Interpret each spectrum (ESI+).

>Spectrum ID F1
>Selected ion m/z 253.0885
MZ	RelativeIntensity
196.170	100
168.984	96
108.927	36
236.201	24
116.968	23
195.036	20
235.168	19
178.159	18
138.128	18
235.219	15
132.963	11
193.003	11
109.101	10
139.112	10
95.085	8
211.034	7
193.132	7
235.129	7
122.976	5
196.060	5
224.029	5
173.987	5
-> Fragments with one fitting formula: 139.112 C9H15O+, 109.101 C8H13+, 95.085 C7H11+. Retention time: 2098 s.

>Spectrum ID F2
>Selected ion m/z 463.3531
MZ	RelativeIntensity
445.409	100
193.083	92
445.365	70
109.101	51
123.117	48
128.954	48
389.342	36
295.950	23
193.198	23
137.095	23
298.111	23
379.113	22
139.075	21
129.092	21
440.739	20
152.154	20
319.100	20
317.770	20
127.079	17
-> Ion formula probably C27H47N2O4+. This scan alone may not settle the call. Retention time: 2064 s.

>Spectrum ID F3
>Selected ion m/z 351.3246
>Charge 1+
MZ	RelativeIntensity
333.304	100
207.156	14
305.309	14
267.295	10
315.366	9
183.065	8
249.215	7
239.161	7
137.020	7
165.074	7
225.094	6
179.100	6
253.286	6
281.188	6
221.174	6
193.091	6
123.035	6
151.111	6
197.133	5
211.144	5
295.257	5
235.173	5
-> Composition C23H43O2+; not identified further. This scan alone may not settle the call. Some main peaks are unassigned, so the spectrum may be mixed. Retention time: 2000 s.

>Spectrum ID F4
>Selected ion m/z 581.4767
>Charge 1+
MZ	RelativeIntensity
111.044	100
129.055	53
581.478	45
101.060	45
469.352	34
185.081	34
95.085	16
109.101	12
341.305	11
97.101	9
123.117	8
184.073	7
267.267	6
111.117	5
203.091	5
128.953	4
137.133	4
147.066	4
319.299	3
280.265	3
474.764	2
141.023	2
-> Ranked ion formulas (unconfirmed): C35H65O6+ (93% of fragment height). If C35H65O6+: peaks explained: 469.352 C27H49O6+, 341.305 C21H41O3+, 267.267 C18H35O+, 203.091 C9H15O5+, 185.081 C9H13O4+, 129.055 C6H9O3+, 123.117 C9H15+, 111.117 C8H15+, 111.044 C6H7O2+, 109.101 C8H13+, 101.060 C5H9O2+, 97.101 C7H13+, 95.085 C7H11+. Retention time: 2054 s.

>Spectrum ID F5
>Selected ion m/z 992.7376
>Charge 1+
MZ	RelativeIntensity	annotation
277.216	100	C18H29O2+
95.085	55	C7H11+
121.101	52	C9H13+
295.227	42	C18H31O3+
139.112	35	C9H15O+
165.128	34	C11H17O+
93.070	32	C7H9+
151.112	25	C10H15O+
147.117	25	C11H15+
119.086	24	C9H11+
105.070	24	C8H9+
259.206	23	C18H27O+
107.085	22	C8H11+
91.054	22	C7H7+
135.117	22	C10H15+
109.101	22	C8H13+
133.101	22	C10H13+
113.096	18	C7H13O+
161.133	17	C12H17+
163.112	16	C11H15O+
131.086	15	C10H11+
149.096	13	C10H13O+
-> Ion formula probably C57H102NO12+. Retention time: 2165 s.

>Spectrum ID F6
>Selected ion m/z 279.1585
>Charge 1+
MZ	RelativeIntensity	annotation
149.024	100	C8H5O3+
109.101	19	C8H13+
261.218	16
261.255	13
261.172	12
95.086	11	C7H11+
121.101	11	C9H13+
238.133	10
186.153	9
271.114	9
100.054	9
-> Ion C16H23O4+, likely [M+H]+ of C16H22O4; structure open. Likely class: Benzene and substituted derivatives. This scan alone may not settle the call. Retention time: 2058 s.
Possible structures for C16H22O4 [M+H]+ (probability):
0.27 Dibutyl phthalate, CCCCOC(=O)c1ccccc1C(=O)OCCCC
0.73 not listed

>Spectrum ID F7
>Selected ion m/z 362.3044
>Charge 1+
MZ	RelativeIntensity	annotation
128.954	100
344.292	69
161.132	66	C12H17+
121.101	65	C9H13+
133.101	65	C10H13+
95.085	56	C7H11+
123.116	56	C9H15+
109.102	46	C8H13+
107.086	44	C8H11+
326.711	43
352.927	43
240.781	40
303.292	38	C21H37N+•
-> Composition C23H40NO2+; not identified further. Retention time: 2031 s.
Possible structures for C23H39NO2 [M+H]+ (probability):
0.08 CC1CC2N(C)C(=O)CCC2(C)C2CCC3(C)C(CCC3C(C)(C)O)C12
0.07 CC1CC2C3CCC4N(C)C(=O)CCC4(C)C3CCC2(C)C1C(C)(C)O
0.06 CCC(C)(O)C1CCC2C3C(C)CC4NC(=O)CCC4(C)C3CCC21C
0.79 not listed

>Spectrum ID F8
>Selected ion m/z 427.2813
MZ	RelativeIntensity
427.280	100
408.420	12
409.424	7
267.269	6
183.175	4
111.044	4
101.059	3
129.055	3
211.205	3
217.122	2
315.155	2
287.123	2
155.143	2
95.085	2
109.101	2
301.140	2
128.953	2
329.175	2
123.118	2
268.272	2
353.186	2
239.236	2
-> Fragments with one fitting formula: 155.143 C10H19O+, 129.055 C6H9O3+, 111.044 C6H7O2+, 109.101 C8H13+, 95.085 C7H11+. Retention time: 2126 s.

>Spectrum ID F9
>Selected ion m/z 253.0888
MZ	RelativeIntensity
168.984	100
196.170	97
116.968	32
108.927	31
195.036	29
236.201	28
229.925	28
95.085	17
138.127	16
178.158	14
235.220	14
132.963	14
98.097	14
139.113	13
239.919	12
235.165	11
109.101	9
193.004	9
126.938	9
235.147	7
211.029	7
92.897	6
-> Fragments with one fitting formula: 109.101 C8H13+, 95.085 C7H11+. Retention time: 2157 s.

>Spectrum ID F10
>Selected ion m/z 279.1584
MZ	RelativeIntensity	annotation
149.023	100	C8H5O3+
109.101	18	C8H13+
95.085	16	C7H11+
201.047	14
149.132	13	C11H17+
261.220	13
177.161	10
193.158	9	C13H21O+
159.175	9
241.269	8
223.190	8
123.116	8	C9H15+
149.095	8
250.069	8
162.840	8
237.118	7
261.175	7
261.158	7
-> Ion C16H23O4+, likely [M+H]+ of C16H22O4; structure open. Likely class: Benzene and substituted derivatives. Retention time: 2152 s.
Possible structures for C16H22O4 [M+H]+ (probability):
0.13 Dibutyl phthalate, CCCCOC(=O)c1ccccc1C(=O)OCCCC
0.04 Diisobutyl phthalate, CC(C)COC(=O)c1ccccc1C(=O)OCC(C)C
0.83 not listed

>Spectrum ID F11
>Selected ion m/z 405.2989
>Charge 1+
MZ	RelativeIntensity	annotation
149.023	100	C8H5O3+
128.954	8
149.060	7	C9H9O2+
109.101	6	C8H13+
123.116	6	C9H15+
137.132	5	C10H17+
95.085	5	C7H11+
387.363	4
121.100	4
149.133	4
387.329	4
164.922	3
163.148	3
168.108	3
360.061	3
151.147	2
321.273	2
151.112	2
359.311	2
212.013	2
361.345	2
-> Ion formula probably C25H41O4+. Likely class: Benzene and substituted derivatives. Retention time: 2084 s.

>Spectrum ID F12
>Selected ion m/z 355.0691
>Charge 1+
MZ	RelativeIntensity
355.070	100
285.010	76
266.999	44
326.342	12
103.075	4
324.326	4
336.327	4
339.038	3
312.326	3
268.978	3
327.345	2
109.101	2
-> Reads as siloxane background ion. Retention time: 2033 s.

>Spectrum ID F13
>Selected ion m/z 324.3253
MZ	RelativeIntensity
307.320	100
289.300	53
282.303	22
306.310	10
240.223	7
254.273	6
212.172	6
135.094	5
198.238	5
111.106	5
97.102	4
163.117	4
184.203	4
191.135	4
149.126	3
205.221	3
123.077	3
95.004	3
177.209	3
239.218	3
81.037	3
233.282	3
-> Ion formula probably C21H42NO+. This scan alone may not settle the call. Some main peaks are unassigned, so the spectrum may be mixed. Retention time: 2012 s.

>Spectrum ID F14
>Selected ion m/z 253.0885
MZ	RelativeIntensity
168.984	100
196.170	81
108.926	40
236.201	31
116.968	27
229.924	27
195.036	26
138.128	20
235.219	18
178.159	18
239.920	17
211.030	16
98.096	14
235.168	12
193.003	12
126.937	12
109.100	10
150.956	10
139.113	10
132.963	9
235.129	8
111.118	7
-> Fragments with one fitting formula: 139.113 C9H15O+, 111.118 C8H15+. Retention time: 2035 s.

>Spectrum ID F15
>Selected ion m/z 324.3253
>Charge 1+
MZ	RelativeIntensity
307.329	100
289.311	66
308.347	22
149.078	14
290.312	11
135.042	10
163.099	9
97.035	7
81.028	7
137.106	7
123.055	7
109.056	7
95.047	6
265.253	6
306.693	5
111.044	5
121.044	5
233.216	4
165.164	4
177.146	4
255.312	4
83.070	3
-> Ion formula probably C21H42NO+. This scan alone may not settle the call. Some main peaks are unassigned, so the spectrum may be mixed. Retention time: 2010 s.

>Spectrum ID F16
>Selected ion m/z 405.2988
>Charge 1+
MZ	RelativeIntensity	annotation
149.023	100	C8H5O3+
109.101	9	C8H13+
123.117	6	C9H15+
128.954	6
95.085	5	C7H11+
387.367	4
111.117	4
163.149	4
121.101	3
137.132	3
97.101	3
234.917	3
153.092	3
387.329	2
167.033	2
284.198	2
177.959	2
-> Ion formula probably C25H41O4+. Likely class: Benzene and substituted derivatives. Retention time: 2140 s.

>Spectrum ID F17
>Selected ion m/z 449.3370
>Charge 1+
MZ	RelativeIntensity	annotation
123.117	100	C9H15+
109.101	63	C8H13+
95.085	47	C7H11+
151.148	30	C11H19+
137.132	29	C10H17+
431.389	27
97.101	27	C7H13+
128.954	21
125.096	21	C8H13O+
407.330	19
164.918	19
149.133	18	C11H17+
111.118	18	C8H15+
121.102	17	C9H13+
165.162	15
389.346	14
323.672	12
228.108	12
237.180	12	C10H25N2O4+
260.125	12
292.757	11
280.910	11
-> Ion formula probably C26H45N2O4+. This scan alone may not settle the call. Retention time: 2046 s.

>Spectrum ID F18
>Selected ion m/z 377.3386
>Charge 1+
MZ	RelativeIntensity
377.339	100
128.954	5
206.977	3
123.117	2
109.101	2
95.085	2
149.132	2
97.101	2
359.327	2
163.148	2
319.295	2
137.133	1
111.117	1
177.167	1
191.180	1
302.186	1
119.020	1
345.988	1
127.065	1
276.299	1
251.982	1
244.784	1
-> Fragments with one fitting formula: 163.148 C12H19+, 149.132 C11H17+, 137.133 C10H17+, 123.117 C9H15+, 111.117 C8H15+, 109.101 C8H13+, 97.101 C7H13+, 95.085 C7H11+. Retention time: 2040 s.

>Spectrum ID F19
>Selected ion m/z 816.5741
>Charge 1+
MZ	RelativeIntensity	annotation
184.073	100	C5H15NO4P+
699.426	14
312.261	8
408.258	8
120.966	7
506.233	7
311.261	6
505.236	6
407.255	5	C20H40O6P+
133.087	4
185.077	4
336.737	4
159.105	4
500.975	4
671.431	4
246.053	4
366.943	4
128.990	3
122.947	3
366.160	3
258.891	3
680.003	3
-> Tentatively the lipid PC 36:3;O2 (C44H82NO10P, [M+H]+). Retention time: 2160 s.

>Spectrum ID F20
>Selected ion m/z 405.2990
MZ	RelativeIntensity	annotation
149.023	100	C8H5O3+
128.954	37
387.354	21
109.101	20	C8H13+
123.117	14	C9H15+
121.102	12	C9H13+
234.917	12
135.117	11	C10H15+
167.036	11
387.262	11
137.132	10	C10H17+
388.219	8
155.112	7
272.971	7
163.146	7
162.058	7
162.840	6
151.146	6
-> Ion formula probably C25H41O4+. Retention time: 2019 s.

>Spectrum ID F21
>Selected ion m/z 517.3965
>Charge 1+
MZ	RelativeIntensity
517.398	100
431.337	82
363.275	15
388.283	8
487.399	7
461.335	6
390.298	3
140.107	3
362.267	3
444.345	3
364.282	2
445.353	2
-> Ranked ion formulas (unconfirmed): C29H54N2NaO4+ (97% of fragment height). Retention time: 2097 s.

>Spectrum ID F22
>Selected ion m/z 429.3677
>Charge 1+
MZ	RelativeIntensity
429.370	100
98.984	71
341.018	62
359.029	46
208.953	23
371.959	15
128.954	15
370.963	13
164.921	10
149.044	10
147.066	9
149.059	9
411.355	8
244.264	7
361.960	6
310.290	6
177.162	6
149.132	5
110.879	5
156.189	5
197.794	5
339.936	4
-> Reads as siloxane background ion. Retention time: 2015 s.

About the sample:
Sample origin: Homo sapiens
Mass spectrometer: LTQ Orbitrap Velos
Preparation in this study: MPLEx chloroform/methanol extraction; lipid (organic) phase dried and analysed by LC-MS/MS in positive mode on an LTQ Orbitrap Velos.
Sample: material: Calu-3 2B4 cells; method: lipidomics, positive mode; treatment: MERS-CoV delta16 mutant infection; time: 0 hours
Dataset: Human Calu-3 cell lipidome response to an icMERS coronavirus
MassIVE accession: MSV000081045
